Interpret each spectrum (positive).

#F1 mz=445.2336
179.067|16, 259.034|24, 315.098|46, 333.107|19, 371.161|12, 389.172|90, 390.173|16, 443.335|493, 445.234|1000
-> Ion formula probably C20H39NaO7P+. RT 4.9 min.

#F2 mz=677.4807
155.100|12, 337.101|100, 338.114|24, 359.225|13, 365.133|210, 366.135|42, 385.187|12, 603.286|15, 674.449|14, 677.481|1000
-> Composition C34H70NaO11+; not identified further. This ion alone may not settle the call. RT 5.0 min.

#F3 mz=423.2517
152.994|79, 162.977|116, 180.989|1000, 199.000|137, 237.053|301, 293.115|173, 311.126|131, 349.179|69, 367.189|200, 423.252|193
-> [M+H]+ of C20H39O7P, probably dibutyl 2-dibutoxyphosphorylbutanedioate, CCCCOC(=O)CC(C(=O)OCCCC)P(=O)(OCCCC)OCCCC. RT 5.0 min.
Assigned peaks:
  m/z 152.994 C3H6O5P+
  m/z 162.977 C4H4O5P+
  m/z 180.989 C4H6O6P+
  m/z 237.053 C8H14O6P+
  m/z 293.115 C12H22O6P+
  m/z 311.126 C12H24O7P+
  m/z 349.179 C16H30O6P+
  m/z 367.189 C16H32O7P+
  m/z 423.252 precursor
Chance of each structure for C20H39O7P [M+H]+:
  dibutyl 2-dibutoxyphosphorylbutanedioate, CCCCOC(=O)CC(C(=O)OCCCC)P(=O)(OCCCC)OCCCC: 76%
  other: 24%

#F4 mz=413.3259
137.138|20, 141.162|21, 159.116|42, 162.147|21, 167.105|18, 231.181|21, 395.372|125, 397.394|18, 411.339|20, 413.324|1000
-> Composition C22H46NaO5+; not identified further. This ion alone may not settle the call. RT 5.0 min.

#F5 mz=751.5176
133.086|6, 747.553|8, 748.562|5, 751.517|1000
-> Composition C37H76NaO13+; not identified further. This ion alone may not settle the call. RT 4.9 min.

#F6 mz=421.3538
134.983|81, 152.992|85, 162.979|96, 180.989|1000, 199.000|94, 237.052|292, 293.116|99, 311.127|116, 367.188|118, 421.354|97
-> Composition C23H49O6+; not identified further. This scan alone may not settle the call. Much of the strong signal is not assigned to this ion. RT 4.9 min.

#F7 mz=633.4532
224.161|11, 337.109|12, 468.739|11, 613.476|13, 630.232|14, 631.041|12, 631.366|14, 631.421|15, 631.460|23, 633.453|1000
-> Ion formula probably C32H66NaO10+. This ion alone may not settle the call. RT 5.0 min.

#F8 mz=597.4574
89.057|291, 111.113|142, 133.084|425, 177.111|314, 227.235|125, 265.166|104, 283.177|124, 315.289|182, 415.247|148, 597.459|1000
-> Likely formula C31H64O10 ([M+H]+, ion C31H65O10+). RT 4.9 min.
Assigned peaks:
  m/z 133.084 C6H13O3+
  m/z 177.111 C8H17O4+
  m/z 227.235 C15H31O+
  m/z 265.166 C12H25O6+
  m/z 315.289 C19H39O3+
  m/z 597.459 precursor
Chance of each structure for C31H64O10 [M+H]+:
  CCCCCCCCCCCCCOCCOCCOCCOCCOCCOCCOCCOCCOCCO: 34%
  CCCCCCCCCCC(C)COCCOCCOCCOCCOCCOCCOCCOCCOCCO: 4%
  CC(C)CCCCCCCCCCOCCOCCOCCOCCOCCOCCOCCOCCOCCO: 4%
  CCCCCCCC(CCCCC)OCCOCCOCCOCCOCCOCCOCCOCCOCCO: 3%
  other: 55%

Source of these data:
Species: Homo sapiens
Acquired on: maXis
Clinical group: healthy
Material: feces
Project: DrugMetabolism
